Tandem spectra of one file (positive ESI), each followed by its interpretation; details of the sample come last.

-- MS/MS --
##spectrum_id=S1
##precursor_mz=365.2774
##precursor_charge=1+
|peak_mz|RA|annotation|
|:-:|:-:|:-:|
|57.0696|17|C4H9+|
|58.0653|19|C3H8N+|
|67.0528|2||
|71.0859|3||
|81.0705|6|C6H9+|
|85.1010|6|C6H13+|
|91.0129|3||
|95.0859|3||
|126.0521|49|C4H9NNaO2+|
|178.1205|2||
|180.9434|3||
|183.1721|3||
|185.0367|2||
|186.9929|5||
|206.9562|2||
|240.2314|100|C15H30NO+|
|262.2130|14|C15H29NNaO+|
|307.2716|53||
Likely Lauramidopropyl betaine, CCCCCCCCCCCC(=O)NCCC[N+](C)(C)CC(=O)[O-] or a close isomer (C19H38N2O3, [M+Na]+). Class: Carboxylic acids and derivatives. Confidence 0.75. Elutes at 9.8 min.
Structure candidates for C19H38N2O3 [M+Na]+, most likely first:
- 75% Lauramidopropyl betaine, CCCCCCCCCCCC(=O)NCCC[N+](C)(C)CC(=O)[O-]
- 25% something else

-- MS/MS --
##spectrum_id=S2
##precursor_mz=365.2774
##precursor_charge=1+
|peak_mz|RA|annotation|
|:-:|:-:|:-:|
|57.0696|18|C4H9+|
|58.0639|4||
|76.9974|5||
|81.0689|4||
|83.0850|3||
|85.1023|8|C6H13+|
|91.0125|3||
|95.0843|4||
|108.0419|6|C4H7NNaO+|
|109.1025|9|C8H13+|
|126.0524|46|C4H9NNaO2+|
|136.0723|3||
|156.9851|4||
|178.1196|3||
|218.9864|3||
|240.2321|100|C15H30NO+|
|262.2130|19|C15H29NNaO+|
|307.2714|65||
Likely Lauramidopropyl betaine, CCCCCCCCCCCC(=O)NCCC[N+](C)(C)CC(=O)[O-] or a close isomer (C19H38N2O3, [M+Na]+). Class: Carboxylic acids and derivatives. Confidence 0.75. Elutes at 9.9 min.
Structure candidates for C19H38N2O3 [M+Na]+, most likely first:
- 75% Lauramidopropyl betaine, CCCCCCCCCCCC(=O)NCCC[N+](C)(C)CC(=O)[O-]
- 25% something else

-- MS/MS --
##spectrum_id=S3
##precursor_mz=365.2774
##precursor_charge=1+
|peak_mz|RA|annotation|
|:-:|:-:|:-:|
|57.0703|12|C4H9+|
|58.0650|13|C3H8N+|
|67.0538|6|C5H7+|
|85.1013|2||
|95.0339|3||
|95.0852|4|C7H11+|
|109.1028|5||
|126.0519|54|C4H9NNaO2+|
|160.8872|2||
|172.9781|4||
|183.1733|5|C12H23O+|
|240.2318|100|C15H30NO+|
|262.2135|8|C15H29NNaO+|
|307.2709|52|C17H36N2NaO+ (C2H2O2 lost)|
Likely Lauramidopropyl betaine, CCCCCCCCCCCC(=O)NCCC[N+](C)(C)CC(=O)[O-] or a close isomer (C19H38N2O3, [M+Na]+). Confidence 0.75. Elutes at 9.8 min.
Structure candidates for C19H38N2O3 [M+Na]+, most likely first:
- 75% Lauramidopropyl betaine, CCCCCCCCCCCC(=O)NCCC[N+](C)(C)CC(=O)[O-]
- 25% something else

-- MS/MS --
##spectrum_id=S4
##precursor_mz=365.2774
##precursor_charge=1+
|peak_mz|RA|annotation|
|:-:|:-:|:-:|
|55.0543|4||
|57.0700|26|C4H9+|
|58.0646|10|C3H8N+|
|67.0535|3||
|71.0853|12|C5H11+|
|85.1011|12|C6H13+|
|97.9988|5||
|99.1172|5|C7H15+|
|123.0632|4||
|126.0527|73|C4H9NNaO2+|
|142.9689|3||
|150.0874|3||
|183.1729|17|C12H23O+|
|190.0660|3||
|235.1887|3||
|240.2330|100|C15H30NO+|
|262.2125|15|C15H29NNaO+|
|307.2711|44|C17H36N2NaO+ (C2H2O2 lost)|
Likely Lauramidopropyl betaine, CCCCCCCCCCCC(=O)NCCC[N+](C)(C)CC(=O)[O-] or a close isomer (C19H38N2O3, [M+Na]+). Class: Carboxylic acids and derivatives. Confidence 0.84. Elutes at 10.0 min.
Structure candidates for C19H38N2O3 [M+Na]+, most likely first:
- 84% Lauramidopropyl betaine, CCCCCCCCCCCC(=O)NCCC[N+](C)(C)CC(=O)[O-]
- 16% something else

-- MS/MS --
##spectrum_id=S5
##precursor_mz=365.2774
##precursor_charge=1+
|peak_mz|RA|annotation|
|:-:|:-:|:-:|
|45.0577|4||
|57.0683|6||
|58.0643|11|C3H8N+|
|81.0700|18|C6H9+|
|113.9749|3||
|126.0519|52|C4H9NNaO2+|
|138.8906|4||
|142.9690|17||
|148.9658|5||
|156.9802|4||
|178.1178|13||
|183.1720|5||
|186.9914|5||
|191.1060|3||
|214.1972|3||
|240.2317|100|C15H30NO+|
|262.2138|15|C15H29NNaO+|
|307.2720|46||
Likely Lauramidopropyl betaine, CCCCCCCCCCCC(=O)NCCC[N+](C)(C)CC(=O)[O-] or a close isomer (C19H38N2O3, [M+Na]+). Class: Carboxylic acids and derivatives. Confidence 0.74. Elutes at 9.8 min.
Structure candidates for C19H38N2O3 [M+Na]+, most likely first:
- 74% Lauramidopropyl betaine, CCCCCCCCCCCC(=O)NCCC[N+](C)(C)CC(=O)[O-]
- 26% something else

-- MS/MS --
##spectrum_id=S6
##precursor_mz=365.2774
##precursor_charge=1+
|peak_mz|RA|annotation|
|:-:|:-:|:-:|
|57.0702|9|C4H9+|
|58.0653|12|C3H8N+|
|62.9799|3||
|69.0689|3||
|71.0849|4|C5H11+|
|80.0466|3||
|81.0696|5|C6H9+|
|83.0856|4||
|85.1002|3||
|91.0129|3||
|109.1009|3||
|123.0636|4||
|126.0526|55|C4H9NNaO2+|
|136.0720|4|C6H11NNaO+|
|183.1745|7|C12H23O+|
|240.2320|100|C15H30NO+|
|262.2151|11||
|307.2718|50||
Likely Lauramidopropyl betaine, CCCCCCCCCCCC(=O)NCCC[N+](C)(C)CC(=O)[O-] or a close isomer (C19H38N2O3, [M+Na]+). Confidence 0.75. Elutes at 10.0 min.
Structure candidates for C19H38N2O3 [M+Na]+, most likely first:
- 75% Lauramidopropyl betaine, CCCCCCCCCCCC(=O)NCCC[N+](C)(C)CC(=O)[O-]
- 25% something else

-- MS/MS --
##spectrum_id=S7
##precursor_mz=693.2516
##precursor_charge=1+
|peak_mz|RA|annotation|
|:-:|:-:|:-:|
|91.0127|10||
|105.0336|81|C7H5O+|
|128.9526|10||
|141.0894|11||
|159.0815|9|C11H11O+|
|253.1541|7|C16H22NaO+|
|255.1708|11|C16H24NaO+|
|271.1691|8||
|281.1014|6||
|299.1657|20|C19H23O3+|
|313.1009|6||
|327.1589|7||
|470.7945|7||
|511.1867|7||
|573.2090|10||
|633.2285|67|C33H38NaO11+ (C2H4O2 lost)|
|651.2385|9|C33H40NaO12+ (C2H2O lost)|
|693.2512|100|precursor|
Ion formula probably C35H42NaO13+. Confidence 0.57. Elutes at 9.9 min.

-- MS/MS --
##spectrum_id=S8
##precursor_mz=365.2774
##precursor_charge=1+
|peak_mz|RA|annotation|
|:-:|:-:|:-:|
|57.0701|24|C4H9+|
|58.0652|13|C3H8N+|
|71.0860|11|C5H11+|
|81.0688|2||
|85.1010|12|C6H13+|
|91.0128|2||
|95.0854|7|C7H11+|
|109.0485|3||
|109.1015|6|C8H13+|
|123.1147|4||
|126.0527|56|C4H9NNaO2+|
|165.1625|4||
|183.1435|3||
|183.1719|10||
|206.9218|5||
|240.2319|100|C15H30NO+|
|262.2123|14|C15H29NNaO+|
|307.2711|65|C17H36N2NaO+ (C2H2O2 lost)|
Likely Lauramidopropyl betaine, CCCCCCCCCCCC(=O)NCCC[N+](C)(C)CC(=O)[O-] or a close isomer (C19H38N2O3, [M+Na]+). Confidence 0.85. Elutes at 9.9 min.
Structure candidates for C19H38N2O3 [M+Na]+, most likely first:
- 85% Lauramidopropyl betaine, CCCCCCCCCCCC(=O)NCCC[N+](C)(C)CC(=O)[O-]
- 15% something else

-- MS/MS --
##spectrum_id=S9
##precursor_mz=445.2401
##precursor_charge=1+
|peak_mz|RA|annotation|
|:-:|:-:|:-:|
|59.0493|16|C3H7O+|
|60.0802|3||
|62.9830|8|C2NaO+|
|76.9950|3||
|81.0317|5|C3H6NaO+|
|91.0129|6||
|128.9530|6||
|148.0351|8||
|155.0307|9|C5H8NaO4+|
|185.0130|4||
|197.1143|22|C9H18NaO3+|
|231.1678|5||
|236.9377|3||
|255.0593|3||
|271.1147|39|C11H20NaO6+|
|329.1561|64|C14H26NaO7+|
|387.2571|6||
|445.2394|100|precursor|
Ion formula probably C20H38NaO9+. Confidence 0.67. Elutes at 9.9 min.

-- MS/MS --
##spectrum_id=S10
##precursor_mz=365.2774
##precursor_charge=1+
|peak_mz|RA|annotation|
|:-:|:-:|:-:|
|55.0544|3||
|57.0695|17|C4H9+|
|71.0857|7|C5H11+|
|81.0676|4||
|83.0865|3||
|85.1010|6|C6H13+|
|95.0852|9|C7H11+|
|109.1019|4|C8H13+|
|123.0642|6||
|126.0530|47|C4H9NNaO2+|
|141.0083|3||
|156.9816|2||
|157.9872|3||
|183.1745|5|C12H23O+|
|192.1337|3||
|240.2323|100|C15H30NO+|
|262.2141|4||
|307.2704|28|C17H36N2NaO+ (C2H2O2 lost)|
Likely Lauramidopropyl betaine, CCCCCCCCCCCC(=O)NCCC[N+](C)(C)CC(=O)[O-] or a close isomer (C19H38N2O3, [M+Na]+). Class: Carboxylic acids and derivatives. Confidence 0.84. Elutes at 9.9 min.
Structure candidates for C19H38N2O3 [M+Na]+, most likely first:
- 84% Lauramidopropyl betaine, CCCCCCCCCCCC(=O)NCCC[N+](C)(C)CC(=O)[O-]
- 16% something else

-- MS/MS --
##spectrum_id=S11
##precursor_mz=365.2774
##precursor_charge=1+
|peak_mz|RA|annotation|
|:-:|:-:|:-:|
|57.0700|21|C4H9+|
|58.0649|3||
|62.9820|2||
|67.0541|3||
|71.0856|4||
|81.0700|3||
|83.0834|3||
|95.0854|6|C7H11+|
|108.0405|3||
|109.1028|4|C8H13+|
|126.0524|43|C4H9NNaO2+|
|183.1752|2||
|192.1340|3||
|240.2324|100|C15H30NO+|
|262.2140|10||
|307.2715|31||
Likely Lauramidopropyl betaine, CCCCCCCCCCCC(=O)NCCC[N+](C)(C)CC(=O)[O-] or a close isomer (C19H38N2O3, [M+Na]+). Class: Carboxylic acids and derivatives. Confidence 0.85. Elutes at 9.9 min.
Structure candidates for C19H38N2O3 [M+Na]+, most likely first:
- 85% Lauramidopropyl betaine, CCCCCCCCCCCC(=O)NCCC[N+](C)(C)CC(=O)[O-]
- 15% something else

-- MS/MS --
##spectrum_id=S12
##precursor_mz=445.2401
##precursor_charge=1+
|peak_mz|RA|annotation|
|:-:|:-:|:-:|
|59.0496|5|C3H7O+|
|62.9825|12||
|76.9975|12||
|91.0133|7||
|128.9493|3||
|146.0222|4||
|148.0342|5||
|155.0290|3||
|197.1149|22|C9H18NaO3+|
|215.1250|8|C9H20NaO4+|
|243.0065|3||
|245.0564|2||
|271.1143|24|C11H20NaO6+|
|329.1554|58|C14H26NaO7+|
|329.2394|4||
|387.2566|12||
|399.2367|3|C19H36NaO7+ (CH2O2 lost)|
|445.2398|100|precursor|
Ion formula probably C20H38NaO9+. Confidence 0.67. Elutes at 9.9 min.

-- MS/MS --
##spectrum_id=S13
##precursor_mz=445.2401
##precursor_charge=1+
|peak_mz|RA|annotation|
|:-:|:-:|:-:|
|59.0485|4|C3H7O+|
|91.0124|3||
|117.0877|3||
|120.9865|3||
|128.9535|6||
|139.0715|6|C6H12NaO2+|
|148.0322|17||
|155.0293|3||
|157.0811|3||
|164.9187|3||
|190.8694|3||
|197.1132|36|C9H18NaO3+|
|215.1229|10||
|225.0063|14||
|271.1151|31|C11H20NaO6+|
|329.1577|52|C14H26NaO7+|
|387.2583|10||
|445.2407|100|precursor|
Ion formula probably C20H38NaO9+. Confidence 0.67. Elutes at 9.9 min.

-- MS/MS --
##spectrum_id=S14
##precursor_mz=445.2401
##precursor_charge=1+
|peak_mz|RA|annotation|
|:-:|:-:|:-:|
|59.0495|3|C3H7O+|
|62.9819|2||
|139.0685|4||
|148.0336|10||
|155.0302|2|C5H8NaO4+|
|157.0827|17|C6H14NaO3+|
|197.1136|20|C9H18NaO3+|
|204.9696|4||
|215.1261|5||
|221.0739|4||
|225.0055|2||
|225.1470|2||
|269.0313|4||
|271.1147|30|C11H20NaO6+|
|329.1555|50|C14H26NaO7+|
|355.1854|5||
|387.2549|7||
|445.2402|100|precursor|
Ion formula probably C20H38NaO9+. Confidence 0.67. Elutes at 9.9 min.

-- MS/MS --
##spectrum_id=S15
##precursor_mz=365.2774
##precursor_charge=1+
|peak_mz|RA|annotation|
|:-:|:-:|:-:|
|57.0702|15|C4H9+|
|58.0650|6|C3H8N+|
|71.0856|8|C5H11+|
|95.0341|4||
|95.0852|15|C7H11+|
|97.1006|4|C7H13+|
|109.1008|7|C8H13+|
|122.0550|3||
|123.1164|2||
|126.0517|51|C4H9NNaO2+|
|136.0729|8|C6H11NNaO+|
|142.9680|2||
|150.0876|5|C7H13NNaO+|
|183.1740|7|C12H23O+|
|240.2323|100|C15H30NO+|
|262.2142|15||
|307.2721|35||
Likely Lauramidopropyl betaine, CCCCCCCCCCCC(=O)NCCC[N+](C)(C)CC(=O)[O-] or a close isomer (C19H38N2O3, [M+Na]+). Confidence 0.84. Elutes at 9.9 min.
Structure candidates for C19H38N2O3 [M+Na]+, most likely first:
- 84% Lauramidopropyl betaine, CCCCCCCCCCCC(=O)NCCC[N+](C)(C)CC(=O)[O-]
- 16% something else

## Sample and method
Sample origin: Euphorbia amygdaloides ssp semiperfoliata
Preparation in this study: Plant extract and fractions analysed by supercritical fluid chromatography (CO2 with ethanol) on an Agilent 6540 QTOF.
Sample: method: SFC-QTOF MS/MS, Agilent 6540, CO2 with ethanol
Project: SFC-MS/MS of extract and fractions from Euphorbia amygdaloides ssp semiperfoliata (Euphorbiaceae, plant)
Keywords: Euphorbia, Diterpene, SFC, QTOF, Supercritical fluid chromatography
Accession: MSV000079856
